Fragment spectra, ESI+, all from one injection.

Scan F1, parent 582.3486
Masse 70.0661 Int. 79 C4H8N+
Masse 169.1318 Int. 401
Masse 197.1266 Int. 356 C8H15N5O+•
Masse 215.1337 Int. 55
Masse 231.1728 Int. 69
Masse 328.2217 Int. 1000
Masse 378.0676 Int. 47
Masse 546.1187 Int. 95
Masse 564.2858 Int. 49
Call: C28H48N5O8+; most likely C28H47N5O8 as [M+H]+. No structure assigned. Retention time: 461 s.

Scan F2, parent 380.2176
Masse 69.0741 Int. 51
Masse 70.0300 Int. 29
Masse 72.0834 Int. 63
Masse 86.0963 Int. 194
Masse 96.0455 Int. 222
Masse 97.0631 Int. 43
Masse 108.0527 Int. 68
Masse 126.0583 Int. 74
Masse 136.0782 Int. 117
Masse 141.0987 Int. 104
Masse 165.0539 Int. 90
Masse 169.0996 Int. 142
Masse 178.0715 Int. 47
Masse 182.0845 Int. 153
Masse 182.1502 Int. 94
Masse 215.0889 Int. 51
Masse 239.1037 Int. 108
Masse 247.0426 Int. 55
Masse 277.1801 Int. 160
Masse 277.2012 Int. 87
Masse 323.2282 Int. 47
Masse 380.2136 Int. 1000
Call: Small ions: 96.0455 C5H6NO+, 86.0963 C5H12N+. Often a marker: 86.0963 (leucine or isoleucine immonium); isomers are possible. Retention time: 462 s.

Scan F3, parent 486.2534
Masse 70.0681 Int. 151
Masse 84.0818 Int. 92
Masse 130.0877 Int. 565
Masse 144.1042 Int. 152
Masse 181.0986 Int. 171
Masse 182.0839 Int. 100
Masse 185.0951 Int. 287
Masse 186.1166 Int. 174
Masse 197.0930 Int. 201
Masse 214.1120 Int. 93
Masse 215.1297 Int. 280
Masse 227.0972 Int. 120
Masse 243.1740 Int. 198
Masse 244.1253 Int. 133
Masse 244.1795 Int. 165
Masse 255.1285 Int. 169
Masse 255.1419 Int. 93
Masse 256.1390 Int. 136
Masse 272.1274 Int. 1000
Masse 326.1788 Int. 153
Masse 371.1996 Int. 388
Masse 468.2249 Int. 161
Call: Small ions: 84.0818 C5H10N+. Retention time: 462 s.

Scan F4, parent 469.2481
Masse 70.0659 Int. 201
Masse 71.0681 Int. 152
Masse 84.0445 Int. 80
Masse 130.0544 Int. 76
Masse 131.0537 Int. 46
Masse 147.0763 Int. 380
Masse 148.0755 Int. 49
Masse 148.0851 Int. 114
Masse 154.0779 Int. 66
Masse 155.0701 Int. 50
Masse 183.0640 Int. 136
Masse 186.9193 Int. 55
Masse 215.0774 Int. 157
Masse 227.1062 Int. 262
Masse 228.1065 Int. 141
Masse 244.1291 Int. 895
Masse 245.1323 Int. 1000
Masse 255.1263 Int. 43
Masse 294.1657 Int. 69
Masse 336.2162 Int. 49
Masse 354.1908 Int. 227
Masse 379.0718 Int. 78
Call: C21H34N5O7+; most likely C21H33N5O7 as [M+H]+. No structure assigned. What was isolated is the M+1 isotope of that ion. Retention time: 463 s.

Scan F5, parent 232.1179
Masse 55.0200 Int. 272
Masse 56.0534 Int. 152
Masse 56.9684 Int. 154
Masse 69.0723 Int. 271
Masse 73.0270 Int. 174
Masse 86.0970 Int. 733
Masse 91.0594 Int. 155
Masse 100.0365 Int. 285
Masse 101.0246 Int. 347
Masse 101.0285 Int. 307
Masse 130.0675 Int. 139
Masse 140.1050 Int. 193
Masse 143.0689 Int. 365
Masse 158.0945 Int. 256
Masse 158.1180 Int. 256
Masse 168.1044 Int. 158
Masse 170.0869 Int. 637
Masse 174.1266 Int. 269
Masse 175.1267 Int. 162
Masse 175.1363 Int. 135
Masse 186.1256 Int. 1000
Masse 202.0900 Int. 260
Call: C10H18NO5+; most likely C10H17NO5 as [M+H]+. No structure assigned. Retention time: 464 s.

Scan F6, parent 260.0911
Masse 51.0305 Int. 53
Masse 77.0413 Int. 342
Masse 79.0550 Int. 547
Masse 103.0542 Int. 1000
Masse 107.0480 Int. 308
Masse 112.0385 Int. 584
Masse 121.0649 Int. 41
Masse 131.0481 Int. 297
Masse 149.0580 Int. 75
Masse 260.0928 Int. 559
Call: Precursor loses C5H7NO3 to 131.0481. Small ions: 103.0542 C8H7+, 79.0550 C6H7+. Retention time: 464 s.

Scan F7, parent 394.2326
Masse 72.0830 Int. 490
Masse 86.0973 Int. 1000 C5H12N+
Masse 120.0811 Int. 965 C8H10N+
Masse 132.0786 Int. 417
Masse 136.0779 Int. 141
Masse 144.0991 Int. 588
Masse 147.0453 Int. 110 C9H7O2+
Masse 178.0870 Int. 605 C10H12NO2+
Masse 182.0818 Int. 316 C9H12NO3+
Masse 185.1641 Int. 942 C10H21N2O+
Masse 211.1364 Int. 154 C15H17N+•
Masse 213.1622 Int. 450
Masse 220.0935 Int. 112 C7H14N3O5+ (loss of C13H18)
Masse 233.1635 Int. 716 C14H21N2O+ (loss of C6H11NO4)
Masse 255.1301 Int. 145
Masse 261.1559 Int. 159
Masse 281.0935 Int. 266
Masse 281.1128 Int. 254 C13H17N2O5+ (loss of C7H15N)
Masse 291.1642 Int. 181
Masse 366.1532 Int. 116
Masse 376.1557 Int. 147
Masse 394.2283 Int. 210
Call: Ion formula probably C20H32N3O5+. Retention time: 464 s.
Chance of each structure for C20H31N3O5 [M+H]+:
  Ile-Val-Tyr, CCC(C)C(N)C(=O)NC(C(=O)NC(Cc1ccc(O)cc1)C(=O)O)C(C)C (13%)
  Leu-Val-Tyr, CC(C)CC(N)C(=O)NC(C(=O)NC(Cc1ccc(O)cc1)C(=O)O)C(C)C (12%)
  Val-Ile-Tyr, CCC(C)C(NC(=O)C(N)C(C)C)C(=O)NC(Cc1ccc(O)cc1)C(=O)O (10%)
  Val-Leu-Tyr, CC(C)CC(NC(=O)C(N)C(C)C)C(=O)NC(Cc1ccc(O)cc1)C(=O)O (7%)
  something else (58%)

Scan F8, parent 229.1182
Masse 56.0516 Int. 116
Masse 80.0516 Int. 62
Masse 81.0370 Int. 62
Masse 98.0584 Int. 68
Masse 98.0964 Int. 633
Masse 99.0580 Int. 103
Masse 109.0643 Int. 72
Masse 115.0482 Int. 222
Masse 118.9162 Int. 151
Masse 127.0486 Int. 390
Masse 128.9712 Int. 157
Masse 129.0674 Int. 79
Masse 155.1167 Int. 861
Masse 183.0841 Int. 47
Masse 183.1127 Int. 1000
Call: The ion is C10H17N2O4+. Retention time: 465 s.

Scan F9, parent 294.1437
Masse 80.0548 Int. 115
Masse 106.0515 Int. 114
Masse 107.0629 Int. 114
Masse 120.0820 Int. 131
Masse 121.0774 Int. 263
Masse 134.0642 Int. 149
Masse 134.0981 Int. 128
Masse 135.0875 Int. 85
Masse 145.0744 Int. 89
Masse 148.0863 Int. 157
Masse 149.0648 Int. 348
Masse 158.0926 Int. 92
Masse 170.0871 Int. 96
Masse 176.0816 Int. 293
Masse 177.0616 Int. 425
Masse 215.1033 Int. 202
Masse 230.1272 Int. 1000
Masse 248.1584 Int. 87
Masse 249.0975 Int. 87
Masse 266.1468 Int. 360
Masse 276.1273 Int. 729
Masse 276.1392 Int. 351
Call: Precursor loses CH2O2 + H2O to 230.1272, C6H10O4 to 148.0863. Small ions: 120.0820 C8H10N+. Retention time: 465 s.

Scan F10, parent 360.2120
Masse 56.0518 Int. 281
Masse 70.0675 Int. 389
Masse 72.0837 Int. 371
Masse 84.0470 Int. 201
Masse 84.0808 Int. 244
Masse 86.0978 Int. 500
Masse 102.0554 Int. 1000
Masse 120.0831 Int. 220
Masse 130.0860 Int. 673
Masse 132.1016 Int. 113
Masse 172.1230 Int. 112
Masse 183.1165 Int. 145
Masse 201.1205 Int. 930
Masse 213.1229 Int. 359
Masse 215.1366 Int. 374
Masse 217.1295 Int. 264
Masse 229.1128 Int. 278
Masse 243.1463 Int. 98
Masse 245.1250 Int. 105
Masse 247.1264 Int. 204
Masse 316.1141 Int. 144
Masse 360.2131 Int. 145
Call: Ion formula probably C16H30N3O6+. Retention time: 466 s.

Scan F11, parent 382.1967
Masse 91.0535 Int. 103 C7H7+
Masse 110.0676 Int. 51
Masse 119.0511 Int. 105
Masse 120.0786 Int. 79
Masse 135.0731 Int. 145
Masse 136.0757 Int. 674 C8H10NO+
Masse 140.0711 Int. 66 C7H10NO2+
Masse 160.0741 Int. 289
Masse 166.0632 Int. 72
Masse 178.0826 Int. 177 C5H12N3O4+
Masse 208.0767 Int. 58 C14H10NO+ (loss of C4H18N2O5)
Masse 223.1068 Int. 1000 C11H15N2O3+ (loss of C7H13NO3)
Masse 251.1050 Int. 210 C15H13N3O+•
Masse 251.1490 Int. 235 C11H23O6+ (loss of C7H5N3)
Masse 253.1497 Int. 102
Masse 269.1103 Int. 105
Masse 269.1606 Int. 105
Masse 278.1449 Int. 54
Masse 295.0928 Int. 152 C13H15N2O6+ (loss of C5H13N)
Masse 364.1376 Int. 69
Masse 364.2005 Int. 122
Masse 382.1913 Int. 423
Call: C18H28N3O6+; most likely C18H27N3O6 as [M+H]+. No structure assigned. Retention time: 466 s.
Chance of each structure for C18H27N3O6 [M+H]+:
  Ser-Tyr-Leu, CC(C)CC(NC(=O)C(Cc1ccc(O)cc1)NC(=O)C(N)CO)C(=O)O (15%)
  Tyr-Ser-Leu, CC(C)CC(NC(=O)C(CO)NC(=O)C(N)Cc1ccc(O)cc1)C(=O)O (14%)
  Ser-Tyr-Ile, CCC(C)C(NC(=O)C(Cc1ccc(O)cc1)NC(=O)C(N)CO)C(=O)O (10%)
  Tyr-Ser-Ile, CCC(C)C(NC(=O)C(CO)NC(=O)C(N)Cc1ccc(O)cc1)C(=O)O (7%)
  something else (54%)

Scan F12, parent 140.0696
Masse 63.9449 Int. 269
Masse 65.0375 Int. 45
Masse 67.0422 Int. 138
Masse 68.0548 Int. 139
Masse 77.0415 Int. 344
Masse 78.0304 Int. 99
Masse 78.0385 Int. 49
Masse 93.0572 Int. 54
Masse 94.0650 Int. 1000 C6H8N+ (loss of CH2O2)
Call: Ion formula probably C7H10NO2+. Retention time: 467 s.

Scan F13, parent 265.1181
Masse 77.0423 Int. 52
Masse 91.0551 Int. 56 C7H7+ (loss of C6H10N2O4)
Masse 93.0692 Int. 64 C7H9+ (loss of C6H8N2O4)
Masse 100.0428 Int. 41
Masse 103.0543 Int. 204 C8H7+ (loss of C5H10N2O4)
Masse 119.0716 Int. 60 C5H11O3+ (loss of C8H6N2O)
Masse 120.0809 Int. 1000 C8H10N+ (loss of C5H7NO4)
Masse 166.0882 Int. 164
Masse 180.1059 Int. 45
Masse 205.1050 Int. 88
Masse 220.1379 Int. 42
Call: Ion formula probably C13H17N2O4+. The call may need more than this one scan. Retention time: 467 s.
Chance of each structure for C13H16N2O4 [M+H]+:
  Phenylacetylglutamine, NC(=O)CCC(NC(=O)Cc1ccccc1)C(=O)O (30%)
  something else (70%)

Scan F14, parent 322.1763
Masse 72.0814 Int. 60 C4H10N+
Masse 103.0549 Int. 123 C8H7+
Masse 120.0811 Int. 1000 C8H10N+
Masse 177.1021 Int. 540 C10H13N2O+ (loss of C6H11NO3)
Masse 281.1218 Int. 50
Call: Likely Gly-Phe-Val, CC(C)C(NC(=O)C(Cc1ccccc1)NC(=O)CN)C(=O)O or a close isomer (C16H23N3O4, [M+H]+). Retention time: 467 s.
Chance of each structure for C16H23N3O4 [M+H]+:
  Gly-Phe-Val, CC(C)C(NC(=O)C(Cc1ccccc1)NC(=O)CN)C(=O)O (72%)
  something else (28%)

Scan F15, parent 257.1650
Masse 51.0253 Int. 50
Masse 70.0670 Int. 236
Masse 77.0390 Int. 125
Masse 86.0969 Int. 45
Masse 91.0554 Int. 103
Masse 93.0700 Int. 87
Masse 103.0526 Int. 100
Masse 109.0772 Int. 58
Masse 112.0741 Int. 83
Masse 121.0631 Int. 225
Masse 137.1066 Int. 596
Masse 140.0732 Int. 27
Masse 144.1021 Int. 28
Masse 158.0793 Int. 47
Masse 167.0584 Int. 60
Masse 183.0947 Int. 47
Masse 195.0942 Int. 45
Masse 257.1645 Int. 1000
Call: Small ions: 109.0772 C6H9N2+, 93.0700 C7H9+, 91.0554 C7H7+, 86.0969 C5H12N+, 77.0390 C6H5+. Often a marker: 91.0554 (benzyl or tropylium); isomers are possible. Retention time: 468 s.

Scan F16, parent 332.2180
Masse 55.0574 Int. 165
Masse 56.0533 Int. 121
Masse 72.0831 Int. 1000
Masse 74.0624 Int. 490
Masse 86.0982 Int. 241
Masse 111.0907 Int. 48 C6H11N2+
Masse 128.1070 Int. 516 C7H14NO+
Masse 132.1032 Int. 228 C6H14NO2+
Masse 138.0917 Int. 171 C8H12NO+ (loss of C7H18N2O4)
Masse 155.1165 Int. 88
Masse 169.1343 Int. 57 C9H17N2O+ (loss of C6H13NO4)
Masse 173.1287 Int. 679 C8H17N2O2+ (loss of C7H13NO3)
Masse 183.1130 Int. 70 C9H15N2O2+ (loss of C6H15NO3)
Masse 187.1439 Int. 237 C9H19N2O2+ (loss of C6H11NO3)
Masse 197.1308 Int. 105
Masse 201.1230 Int. 472 C9H17N2O3+ (loss of C6H13NO2)
Masse 215.1374 Int. 223
Masse 233.1501 Int. 864 C10H21N2O4+ (loss of C5H9NO)
Masse 243.1322 Int. 78
Masse 314.1352 Int. 56
Masse 314.2091 Int. 95 C15H28N3O4+ (loss of H2O)
Masse 332.2217 Int. 53 precursor
Call: The ion is C15H30N3O5+. Likely class: Polypeptides. Retention time: 468 s.

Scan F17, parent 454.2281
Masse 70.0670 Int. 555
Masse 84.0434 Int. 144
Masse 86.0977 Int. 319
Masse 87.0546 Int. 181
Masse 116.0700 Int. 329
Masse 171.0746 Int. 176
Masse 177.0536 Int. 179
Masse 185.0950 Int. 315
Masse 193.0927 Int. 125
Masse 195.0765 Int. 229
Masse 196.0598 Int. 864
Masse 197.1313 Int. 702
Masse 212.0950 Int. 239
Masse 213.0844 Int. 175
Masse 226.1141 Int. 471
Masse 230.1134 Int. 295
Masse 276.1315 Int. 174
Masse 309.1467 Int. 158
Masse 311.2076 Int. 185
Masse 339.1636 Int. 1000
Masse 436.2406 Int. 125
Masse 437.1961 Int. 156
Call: Small ions: 116.0700 C5H10NO2+, 87.0546 C3H7N2O+, 86.0977 C5H12N+. Often a marker: 86.0977 (leucine or isoleucine immonium); isomers are possible. Retention time: 469 s.

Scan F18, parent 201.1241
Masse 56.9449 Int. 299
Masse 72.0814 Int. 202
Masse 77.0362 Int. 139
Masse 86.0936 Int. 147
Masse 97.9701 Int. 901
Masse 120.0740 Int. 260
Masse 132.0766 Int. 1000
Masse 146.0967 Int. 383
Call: Precursor loses C5H7NO3 to 72.0814. Small ions: 72.0814 C4H10N+. Retention time: 469 s.

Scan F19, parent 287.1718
Masse 57.0717 Int. 116
Masse 60.0587 Int. 38
Masse 70.0670 Int. 482
Masse 72.0852 Int. 47
Masse 85.0656 Int. 115 C5H9O+
Masse 112.0884 Int. 108
Masse 116.0704 Int. 120 C5H10NO2+ (loss of C7H13N3O2)
Masse 130.1000 Int. 59
Masse 158.0919 Int. 130 C6H12N3O2+ (loss of C6H11NO2)
Masse 167.0806 Int. 55 C8H11N2O2+ (loss of C4H12N2O2)
Masse 175.1191 Int. 116 C6H15N4O2+ (loss of C6H8O2)
Masse 182.1155 Int. 51 C8H14N4O+•
Masse 183.1481 Int. 43
Masse 184.1349 Int. 85
Masse 200.1214 Int. 71
Masse 227.1364 Int. 55
Masse 228.1233 Int. 253 C11H18NO4+ (loss of CH5N3)
Masse 241.0941 Int. 44
Masse 243.1798 Int. 56
Masse 245.1408 Int. 64
Masse 270.1434 Int. 49 C12H20N3O4+ (loss of NH3)
Masse 287.1715 Int. 1000 precursor
Call: C12H23N4O4+; most likely C12H22N4O4 as [M+H]+. No structure assigned. Retention time: 469 s.

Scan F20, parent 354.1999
Masse 70.0666 Int. 39
Masse 84.0478 Int. 24
Masse 112.0819 Int. 37
Masse 138.0569 Int. 34
Masse 142.0495 Int. 131 C6H8NO3+
Masse 166.0483 Int. 52 C6H9NNaO3+ (loss of C9H20N2O2)
Masse 195.0922 Int. 32
Masse 197.0889 Int. 32 C7H14N2NaO3+ (loss of C8H15NO2)
Masse 211.1158 Int. 25
Masse 211.1558 Int. 42
Masse 213.1023 Int. 34 C13H13N2O+ (loss of C2H16NNaO4)
Masse 214.0831 Int. 25 C8H12N3O4+ (loss of C7H17NaO)
Masse 223.1097 Int. 99
Masse 241.1175 Int. 330
Masse 265.0429 Int. 122
Masse 281.0687 Int. 39
Masse 295.0913 Int. 109
Masse 313.0681 Int. 138
Masse 336.1192 Int. 32
Masse 336.1771 Int. 63
Masse 336.2111 Int. 42
Masse 354.2031 Int. 1000 precursor
Call: Tentatively Ile-Thr-Val, CCC(C)C(N)C(=O)NC(C(=O)NC(C(=O)O)C(C)C)C(C)O or a related isomer (C15H29N3O5, [M+Na]+). Likely class: Polypeptides. Another ion of the same compound would help confirm this. Retention time: 470 s.

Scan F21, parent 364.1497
Masse 56.0527 Int. 41
Masse 70.0672 Int. 46
Masse 84.0452 Int. 57 C4H6NO+
Masse 98.0584 Int. 46
Masse 103.0561 Int. 110
Masse 116.0771 Int. 70
Masse 120.0818 Int. 1000 C8H10N+
Masse 126.0552 Int. 223 C6H8NO2+
Masse 144.0811 Int. 55 C10H10N+
Masse 158.0984 Int. 82
Masse 166.0861 Int. 501 C9H12NO2+ (loss of C8H10N2O4)
Masse 171.0766 Int. 145 C7H11N2O3+ (loss of C10H11NO3)
Masse 176.1111 Int. 53
Masse 181.0609 Int. 45 C8H9N2O3+ (loss of C9H13NO3)
Masse 221.1281 Int. 223 C12H17N2O2+ (loss of C5H5NO4)
Masse 235.1090 Int. 99 C12H15N2O3+ (loss of C5H7NO3)
Masse 253.1199 Int. 153 C12H17N2O4+ (loss of C5H5NO2)
Masse 263.1754 Int. 48
Masse 364.1457 Int. 48
Call: The ion is C17H22N3O6+. Retention time: 470 s.
Chance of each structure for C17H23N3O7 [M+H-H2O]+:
  Glu-Ser-Phe, NC(CCC(=O)O)C(=O)NC(CO)C(=O)NC(Cc1ccccc1)C(=O)O (30%)
  something else (70%)

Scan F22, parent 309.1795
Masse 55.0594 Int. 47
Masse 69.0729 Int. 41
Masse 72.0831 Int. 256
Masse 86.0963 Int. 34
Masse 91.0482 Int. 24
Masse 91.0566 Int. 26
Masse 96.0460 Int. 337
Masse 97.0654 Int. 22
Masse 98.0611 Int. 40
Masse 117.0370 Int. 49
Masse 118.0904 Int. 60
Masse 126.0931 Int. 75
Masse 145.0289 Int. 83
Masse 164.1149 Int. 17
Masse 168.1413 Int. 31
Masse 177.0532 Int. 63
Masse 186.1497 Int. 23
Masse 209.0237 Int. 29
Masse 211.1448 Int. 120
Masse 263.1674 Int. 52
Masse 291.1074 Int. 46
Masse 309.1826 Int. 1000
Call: Ion formula probably C16H25N2O4+. This scan alone may not settle the call. Retention time: 472 s.

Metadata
Source given for the study: vinegar
MS platform: Agilent 5977B,  TripleTOF5600
Sample metadata: material: commercial vinegar
Study: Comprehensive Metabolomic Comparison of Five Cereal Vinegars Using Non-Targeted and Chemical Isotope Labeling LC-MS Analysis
